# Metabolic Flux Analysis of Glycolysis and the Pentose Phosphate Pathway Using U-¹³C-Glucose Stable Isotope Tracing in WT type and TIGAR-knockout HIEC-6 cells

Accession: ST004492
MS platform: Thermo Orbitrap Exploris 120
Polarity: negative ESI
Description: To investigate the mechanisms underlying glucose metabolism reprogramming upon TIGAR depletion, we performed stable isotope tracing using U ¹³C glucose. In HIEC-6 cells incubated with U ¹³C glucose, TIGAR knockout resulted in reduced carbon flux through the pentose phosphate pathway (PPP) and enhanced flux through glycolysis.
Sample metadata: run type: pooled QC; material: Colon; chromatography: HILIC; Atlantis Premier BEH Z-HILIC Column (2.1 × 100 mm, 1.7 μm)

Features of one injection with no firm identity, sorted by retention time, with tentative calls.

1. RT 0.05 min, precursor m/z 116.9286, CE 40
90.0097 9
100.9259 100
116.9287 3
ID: Likely inorganic or metal-containing ion. Estimated probability 0.65.

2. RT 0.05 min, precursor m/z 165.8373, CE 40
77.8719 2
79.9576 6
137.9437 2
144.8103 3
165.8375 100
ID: Likely inorganic or metal-containing ion. Estimated probability 0.65.

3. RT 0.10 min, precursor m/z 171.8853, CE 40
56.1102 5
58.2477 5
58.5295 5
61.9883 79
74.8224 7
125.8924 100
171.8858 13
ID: Likely inorganic or metal-containing ion. This scan alone may not settle the call. Estimated probability 0.78.

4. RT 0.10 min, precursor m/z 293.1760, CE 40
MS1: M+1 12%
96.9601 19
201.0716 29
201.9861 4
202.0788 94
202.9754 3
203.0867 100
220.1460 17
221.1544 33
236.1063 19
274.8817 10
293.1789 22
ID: Ion formula probably C17H25O4-. Much of the strong signal is not assigned to this ion.

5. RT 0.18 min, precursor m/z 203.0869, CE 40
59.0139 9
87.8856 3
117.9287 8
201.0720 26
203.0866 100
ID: Ion formula probably C16H11-.

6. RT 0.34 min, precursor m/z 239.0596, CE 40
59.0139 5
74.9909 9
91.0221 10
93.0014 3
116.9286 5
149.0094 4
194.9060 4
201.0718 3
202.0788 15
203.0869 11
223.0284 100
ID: Candidate ion formulas, none certain: C8H15O6S- (55% of fragment height). If right, neutral C8H16O6S, [M-H]-. Under C8H15O6S-: fragments: 223.0284 C7H11O6S-, 149.0094 C4H5O6-, 91.0221 C3H7OS-, 74.9909 C2H3OS-, 59.0139 C2H3O2-.

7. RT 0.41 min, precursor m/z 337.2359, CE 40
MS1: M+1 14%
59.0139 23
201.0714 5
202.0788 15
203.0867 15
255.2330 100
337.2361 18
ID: Ion formula probably C18H34NaO4-. This ion alone may not settle the call. Estimated probability 0.72.
Peak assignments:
  59.0139: C2H3O2-
  255.2330: C16H31O2- (C2H3NaO2 lost)
  337.2361: precursor

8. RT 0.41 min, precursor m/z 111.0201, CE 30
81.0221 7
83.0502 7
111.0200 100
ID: C4H3N2O2-; most likely C4H4N2O2 as [M-H]-. No structure assigned.
